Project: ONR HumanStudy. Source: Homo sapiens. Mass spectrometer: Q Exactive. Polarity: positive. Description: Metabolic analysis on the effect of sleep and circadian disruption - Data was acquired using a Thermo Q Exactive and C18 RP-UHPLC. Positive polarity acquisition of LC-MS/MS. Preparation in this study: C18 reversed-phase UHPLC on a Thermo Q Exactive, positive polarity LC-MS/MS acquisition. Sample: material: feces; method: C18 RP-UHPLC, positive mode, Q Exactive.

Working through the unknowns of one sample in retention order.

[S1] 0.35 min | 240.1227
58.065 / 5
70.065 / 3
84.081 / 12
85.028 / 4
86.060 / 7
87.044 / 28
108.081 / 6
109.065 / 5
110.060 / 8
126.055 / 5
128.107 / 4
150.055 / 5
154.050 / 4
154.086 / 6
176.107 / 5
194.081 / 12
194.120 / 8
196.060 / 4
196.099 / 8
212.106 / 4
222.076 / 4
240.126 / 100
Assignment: Neutral losses: C2H6O to 194.081, CH2O2 + H2O to 176.107, C5H8O4 to 108.081. Candidate ion formulas, none certain: C12H18NO4+ (score 0.90, explains 81%). Top candidate: [M+H]+ of C12H17NO4. Under C12H18NO4+: fragment formulas: 196.060 C9H10NO4+, 194.081 C10H12NO3+, 176.107 C11H14NO+, 154.086 C8H12NO2+, 154.050 C7H8NO3+, 150.055 C8H8NO2+, 128.107 C7H14NO+, 126.055 C6H8NO2+, 110.060 C6H8NO+, 109.065 C7H9O+, 108.081 C7H10N+, 87.044 C4H7O2+, 86.060 C4H8NO+, 85.028 C4H5O2+, 84.081 C5H10N+, 70.065 C4H8N+, 58.065 C3H8N+. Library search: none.

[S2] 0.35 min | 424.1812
84.081 / 7
85.028 / 11 (C4H5O2+)
97.029 / 6 (C5H5O2+)
98.984 / 4
121.065 / 5 (C8H9O+)
127.039 / 6 (C6H7O3+)
137.060 / 6 (C8H9O2+)
149.062 / 13
155.070 / 5 (C8H11O3+)
167.070 / 100 (C9H11O3+)
168.074 / 11
177.055 / 68 (C10H9O3+)
178.058 / 8
209.081 / 55 (C11H13O4+)
210.084 / 7
227.091 / 88 (C11H15O5+)
228.094 / 12
Assignment: [M+NH4]+ of C17H26O11; a weak lead is COc1cc(C(O)C(CO)OC2OC(CO)C(O)C(O)C2O)cc(OC)c1O or something close to it.
Chance of each structure for C17H26O11 [M+NH4]+: COc1cc(C(O)C(O)CO)cc(OC)c1OC1OC(CO)C(O)C(O)C1O, p=0.15; COc1cc(C(O)C(CO)OC2OC(CO)C(O)C(O)C2O)cc(OC)c1O, p=0.13; COc1cc(C(OC2OC(CO)C(O)C(O)C2O)C(O)CO)cc(OC)c1O, p=0.12; COc1cc(C(O)C(O)COC2OC(CO)C(O)C(O)C2O)cc(OC)c1O, p=0.03; none of these, p=0.57

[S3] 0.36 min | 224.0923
70.065 / 8 (C4H8N+)
84.081 / 18 (C5H10N+)
85.028 / 18 (C4H5O2+)
87.044 / 79 (C4H7O2+)
94.065 / 7 (C6H8N+)
96.044 / 15 (C5H6NO+)
97.028 / 12 (C5H5O2+)
98.984 / 11
115.039 / 8 (C5H7O3+)
116.071 / 7 (C5H10NO2+)
124.039 / 12 (C6H6NO2+)
127.039 / 7 (C6H7O3+)
138.055 / 53 (C7H8NO2+)
140.034 / 20 (C6H6NO3+)
143.034 / 7 (C6H7O4+)
145.050 / 8 (C6H9O4+)
155.974 / 11
177.956 / 7
178.089 / 8
180.065 / 9 (C9H10NO3+)
200.975 / 8
224.092 / 100 (C11H14NO4+ (precursor))
Assignment: Ion formula probably C11H14NO4+.

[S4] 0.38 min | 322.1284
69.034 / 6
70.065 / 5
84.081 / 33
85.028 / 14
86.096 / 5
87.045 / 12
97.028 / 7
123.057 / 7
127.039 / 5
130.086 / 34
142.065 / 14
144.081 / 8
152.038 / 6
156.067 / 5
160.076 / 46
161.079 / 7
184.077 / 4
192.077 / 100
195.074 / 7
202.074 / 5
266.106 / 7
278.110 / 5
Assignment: Neutral losses: C6H10O5 to 160.076, C6H12O6 to 142.065. By mass alone: 144.081 C10H10N+, 142.065 C10H8N+, 87.045 C4H7O2+, 86.096 C5H12N+, 85.028 C4H5O2+, 84.081 C5H10N+. Commonly read as 84.081 (lysine or pipecolate immonium), though other structures fit. No formula scored well. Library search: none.

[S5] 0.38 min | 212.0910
87.044 / 69 (C4H7O2+)
110.060 / 5 (C6H8NO+)
126.055 / 100 (C6H8NO2+)
127.058 / 8
128.951 / 5
166.097 / 8
167.070 / 4 (C9H11O3+)
212.090 / 57 (C10H14NO4+ (precursor))
Assignment: Likely formula C10H13NO4 ([M+H]+, ion C10H14NO4+).
Chance of each structure for C10H13NO4 [M+H]+: 4-(3-hydroxy-2-methyl-4-oxo-1-pyridinyl)butanoic acid, Cc1c(O)c(=O)ccn1CCCC(=O)O, p=0.12; 4-[5-hydroxy-2-(hydroxymethyl)pyridin-1-ium-1-yl]butanoate, O=C([O-])CCC[n+]1cc(O)ccc1CO, p=0.04; none of these, p=0.84

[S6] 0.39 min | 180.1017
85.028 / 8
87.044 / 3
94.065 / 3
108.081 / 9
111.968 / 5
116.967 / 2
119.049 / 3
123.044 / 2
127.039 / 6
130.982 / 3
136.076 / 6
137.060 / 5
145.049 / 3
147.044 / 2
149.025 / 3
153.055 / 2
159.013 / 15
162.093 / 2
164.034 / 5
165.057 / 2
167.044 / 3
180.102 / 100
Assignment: By mass alone: 108.081 C7H10N+, 94.065 C6H8N+, 87.044 C4H7O2+, 85.028 C4H5O2+. No formula scored well. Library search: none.

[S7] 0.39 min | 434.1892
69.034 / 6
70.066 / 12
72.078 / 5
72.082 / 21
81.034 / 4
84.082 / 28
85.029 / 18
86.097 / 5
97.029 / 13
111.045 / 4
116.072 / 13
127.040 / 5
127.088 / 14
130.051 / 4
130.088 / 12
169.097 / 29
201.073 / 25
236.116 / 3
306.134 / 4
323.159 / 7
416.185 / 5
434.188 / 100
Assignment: By mass alone: 111.045 C6H7O2+, 97.029 C5H5O2+, 86.097 C5H12N+, 85.029 C4H5O2+, 84.082 C5H10N+, 81.034 C5H5O+, 72.082 C4H10N+, 70.066 C4H8N+, 69.034 C4H5O+. Commonly read as 86.097 (leucine or isoleucine immonium), 84.082 (lysine or pipecolate immonium), 70.066 (proline immonium), though other structures fit. No formula scored well. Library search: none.

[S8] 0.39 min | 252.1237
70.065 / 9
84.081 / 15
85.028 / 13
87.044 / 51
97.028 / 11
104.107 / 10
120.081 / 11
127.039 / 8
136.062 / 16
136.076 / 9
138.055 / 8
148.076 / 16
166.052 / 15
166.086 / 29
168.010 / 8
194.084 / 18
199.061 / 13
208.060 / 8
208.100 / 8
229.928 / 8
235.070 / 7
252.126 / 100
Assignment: Neutral losses: C5H8O4 to 120.081. By mass alone: 120.081 C8H10N+, 104.107 C5H14NO+, 87.044 C4H7O2+, 85.028 C4H5O2+, 84.081 C5H10N+, 70.065 C4H8N+. Commonly read as 120.081 (phenylalanine immonium), 104.107 (choline), 84.081 (lysine or pipecolate immonium), though other structures fit. No formula scored well. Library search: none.

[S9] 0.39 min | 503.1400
69.034 / 6 (C4H5O+)
70.066 / 3
73.029 / 7 (C3H5O2+)
84.081 / 7
85.028 / 22 (C4H5O2+)
87.045 / 3 (C4H7O2+)
97.028 / 23 (C5H5O2+)
115.040 / 8
127.039 / 16 (C6H7O3+)
145.051 / 12
163.061 / 6
175.060 / 19 (C7H11O5+)
177.016 / 24 (C7H6NaO4+)
178.026 / 9 (C9H6O4+•)
185.045 / 9 (C8H9O5+)
340.079 / 12
341.084 / 70 (C13H18NaO9+)
342.087 / 13
503.136 / 100 (C19H28NaO14+ (precursor))
Assignment: Likely formula C19H28O14 ([M+Na]+, ion C19H28NaO14+). Another ion of the same compound would help confirm this.

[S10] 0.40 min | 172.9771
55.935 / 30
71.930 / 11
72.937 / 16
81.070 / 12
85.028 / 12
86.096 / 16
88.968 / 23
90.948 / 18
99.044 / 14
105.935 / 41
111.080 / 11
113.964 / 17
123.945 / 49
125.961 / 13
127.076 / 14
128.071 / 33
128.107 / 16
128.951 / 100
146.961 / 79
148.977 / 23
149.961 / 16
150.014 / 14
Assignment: Likely inorganic or metal-containing ion.

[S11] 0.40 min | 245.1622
70.065 / 27 (C4H8N+)
72.081 / 18 (C4H10N+)
75.044 / 28 (C3H7O2+)
84.044 / 20 (C4H6NO+)
84.081 / 31 (C5H10N+)
99.044 / 100 (C5H7O2+)
102.055 / 20 (C4H8NO2+)
113.034 / 22 (C4H5N2O2+)
116.071 / 30 (C5H10NO2+)
125.060 / 34 (C7H9O2+)
130.050 / 32 (C5H8NO3+)
148.060 / 28
152.047 / 20
153.055 / 97
158.092 / 30 (C6H12N3O2+)
167.070 / 18 (C7H9N3O2+•)
169.049 / 21
175.119 / 25 (C6H15N4O2+)
182.081 / 19
186.112 / 24 (C9H16NO3+)
213.076 / 24
245.161 / 98 (C10H21N4O3+ (precursor))
Assignment: Ion formula probably C10H21N4O3+. A better scan would help confirm this.

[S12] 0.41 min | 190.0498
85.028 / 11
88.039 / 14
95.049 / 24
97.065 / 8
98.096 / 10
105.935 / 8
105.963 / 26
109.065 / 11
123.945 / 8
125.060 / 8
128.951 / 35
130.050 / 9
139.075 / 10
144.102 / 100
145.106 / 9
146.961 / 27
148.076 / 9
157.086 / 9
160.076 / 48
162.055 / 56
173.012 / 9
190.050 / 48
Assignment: Likely formula C10H7NO3 ([M+H]+, ion C10H8NO3+). Much of the strong signal is not assigned to this ion.

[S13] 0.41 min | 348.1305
84.081 / 6 (C5H10N+)
97.028 / 5 (C5H5O2+)
136.062 / 10 (C5H6N5+)
167.070 / 4 (C9H11O3+)
176.082 / 5 (C9H10N3O+)
188.082 / 5 (C10H10N3O+)
203.093 / 7 (C10H11N4O+)
214.060 / 5 (C11H8N3O2+)
216.088 / 100 (C10H10N5O+)
217.091 / 15
303.108 / 21 (C14H15N4O4+)
348.130 / 46 (C15H18N5O5+ (precursor))
Assignment: Likely Kinetin Riboside, OCC1OC(n2cnc3c(NCc4ccco4)ncnc32)C(O)C1O or a close isomer (C15H17N5O5, [M+H]+).
Chance of each structure for C15H17N5O5 [M+H]+: Kinetin Riboside, OCC1OC(n2cnc3c(NCc4ccco4)ncnc32)C(O)C1O, p=0.37; none of these, p=0.63

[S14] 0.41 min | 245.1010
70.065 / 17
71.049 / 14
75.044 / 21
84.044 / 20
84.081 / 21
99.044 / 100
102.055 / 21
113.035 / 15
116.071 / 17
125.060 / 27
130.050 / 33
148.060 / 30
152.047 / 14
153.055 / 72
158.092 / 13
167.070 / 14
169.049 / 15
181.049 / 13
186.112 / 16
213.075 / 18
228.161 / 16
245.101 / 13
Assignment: Neutral losses: CH4O to 213.075, C6H10O4 to 99.044. By mass alone: 116.071 C5H10NO2+, 102.055 C4H8NO2+, 84.081 C5H10N+, 84.044 C4H6NO+, 75.044 C3H7O2+, 70.065 C4H8N+. Commonly read as 84.081 (lysine or pipecolate immonium), 84.044 (glutamate or glutamine fragment), 70.065 (proline immonium), though other structures fit. No formula scored well. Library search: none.

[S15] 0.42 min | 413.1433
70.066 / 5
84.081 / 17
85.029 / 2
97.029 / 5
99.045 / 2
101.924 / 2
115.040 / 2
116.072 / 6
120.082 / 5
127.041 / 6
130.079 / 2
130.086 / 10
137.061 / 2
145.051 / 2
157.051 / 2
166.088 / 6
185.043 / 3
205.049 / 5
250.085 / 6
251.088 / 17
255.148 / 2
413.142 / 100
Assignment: By mass alone: 116.072 C5H10NO2+, 99.045 C5H7O2+, 97.029 C5H5O2+, 85.029 C4H5O2+, 84.081 C5H10N+, 70.066 C4H8N+. Commonly read as 84.081 (lysine or pipecolate immonium), 70.066 (proline immonium), though other structures fit. No formula scored well. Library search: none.

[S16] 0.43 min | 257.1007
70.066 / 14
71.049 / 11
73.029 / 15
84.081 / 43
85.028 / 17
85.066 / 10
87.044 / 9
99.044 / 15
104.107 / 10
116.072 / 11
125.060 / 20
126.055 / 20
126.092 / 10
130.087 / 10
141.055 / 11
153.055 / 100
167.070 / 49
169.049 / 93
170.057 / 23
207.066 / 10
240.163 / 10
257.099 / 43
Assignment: Neutral losses: C5H8O4 to 125.060. By mass alone: 104.107 C5H14NO+, 87.044 C4H7O2+, 85.066 C5H9O+, 85.028 C4H5O2+, 84.081 C5H10N+, 73.029 C3H5O2+, 70.066 C4H8N+. Commonly read as 84.081 (lysine or pipecolate immonium), though other structures fit. No formula scored well. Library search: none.

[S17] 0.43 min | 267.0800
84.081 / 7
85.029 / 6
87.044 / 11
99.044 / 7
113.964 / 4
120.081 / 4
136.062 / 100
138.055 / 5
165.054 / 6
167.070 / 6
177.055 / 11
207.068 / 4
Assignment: Candidate ion formulas, none certain: C12H15N2O3S+ (score 0.74, explains 86%). Top candidate: [M+H]+ of C12H14N2O3S. Under C12H15N2O3S+: fragment formulas: 177.055 C10H9O3+, 167.070 C9H11O3+, 165.054 C9H9O3+, 138.055 C7H8NO2+, 120.081 C8H10N+, 113.964 C3NO2S+, 99.044 C5H7O2+, 87.044 C4H7O2+, 85.029 C4H5O2+, 84.081 C5H10N+. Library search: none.

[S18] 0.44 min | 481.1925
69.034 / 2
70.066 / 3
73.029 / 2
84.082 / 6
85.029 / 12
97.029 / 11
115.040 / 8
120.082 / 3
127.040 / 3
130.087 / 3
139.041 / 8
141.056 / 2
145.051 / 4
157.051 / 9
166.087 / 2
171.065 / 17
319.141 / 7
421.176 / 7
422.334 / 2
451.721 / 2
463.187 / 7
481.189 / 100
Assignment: Neutral losses: C6H10O5 to 319.141. By mass alone: 166.087 C9H12NO2+, 130.087 C6H12NO2+, 120.082 C8H10N+, 85.029 C4H5O2+, 84.082 C5H10N+, 73.029 C3H5O2+, 70.066 C4H8N+, 69.034 C4H5O+. Commonly read as 120.082 (phenylalanine immonium), 84.082 (lysine or pipecolate immonium), 70.066 (proline immonium), though other structures fit. No formula scored well. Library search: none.

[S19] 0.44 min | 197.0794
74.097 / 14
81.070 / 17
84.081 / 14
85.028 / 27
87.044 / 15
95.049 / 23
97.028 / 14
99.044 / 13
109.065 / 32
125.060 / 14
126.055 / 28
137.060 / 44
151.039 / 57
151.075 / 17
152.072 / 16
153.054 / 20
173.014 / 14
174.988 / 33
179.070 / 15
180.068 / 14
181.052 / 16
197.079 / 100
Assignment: Neutral losses: H2O to 179.070, CH2O2 to 151.075. By mass alone: 87.044 C4H7O2+, 85.028 C4H5O2+, 81.070 C6H9+. No formula scored well. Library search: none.

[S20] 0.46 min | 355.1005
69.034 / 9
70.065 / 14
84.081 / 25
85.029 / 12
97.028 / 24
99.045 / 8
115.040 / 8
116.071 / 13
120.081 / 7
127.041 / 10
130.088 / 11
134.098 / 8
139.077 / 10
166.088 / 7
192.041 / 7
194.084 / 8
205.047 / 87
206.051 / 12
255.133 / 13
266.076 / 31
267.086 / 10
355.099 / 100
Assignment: By mass alone: 120.081 C8H10N+, 116.071 C5H10NO2+, 99.045 C5H7O2+, 85.029 C4H5O2+, 84.081 C5H10N+, 70.065 C4H8N+, 69.034 C4H5O+. Commonly read as 84.081 (lysine or pipecolate immonium), 70.065 (proline immonium), though other structures fit. No formula scored well. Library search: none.

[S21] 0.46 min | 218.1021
60.045 / 87 (C2H6NO+)
84.081 / 22 (C5H10N+)
85.029 / 20 (C4H5O2+)
86.060 / 36 (C4H8NO+)
86.096 / 59 (C5H12N+)
95.049 / 23 (C6H7O+)
99.044 / 41 (C5H7O2+)
132.102 / 90 (C6H14NO2+)
137.060 / 27 (C8H9O2+)
141.072 / 22
154.942 / 26
155.070 / 33 (C8H11O3+)
167.070 / 30
172.953 / 100
173.128 / 53
176.118 / 20
183.066 / 33 (C9H11O4+)
185.081 / 25
190.965 / 32
194.944 / 36
201.078 / 22
218.106 / 19
Assignment: Likely formula C9H15NO5 ([M+H]+, ion C9H16NO5+). A better scan would help confirm this.

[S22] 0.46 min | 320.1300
69.034 / 12 (C4H5O+)
70.065 / 13 (C4H8N+)
84.081 / 26 (C5H10N+)
85.028 / 43 (C4H5O2+)
86.097 / 10 (C5H12N+)
87.044 / 22 (C4H7O2+)
97.028 / 18 (C5H5O2+)
99.045 / 11 (C5H7O2+)
109.028 / 54 (C6H5O2+)
111.045 / 9 (C6H7O2+)
125.023 / 35 (C6H5O3+)
127.039 / 14 (C6H7O3+)
130.086 / 13 (C6H12NO2+)
139.041 / 13
141.055 / 100 (C7H9O3+)
142.060 / 11
145.052 / 10
157.049 / 67 (C7H9O4+)
158.055 / 10
173.131 / 19
234.116 / 9
262.123 / 10
Assignment: Ion formula probably C11H23NNaO8+. Another ion of the same compound would help confirm this.
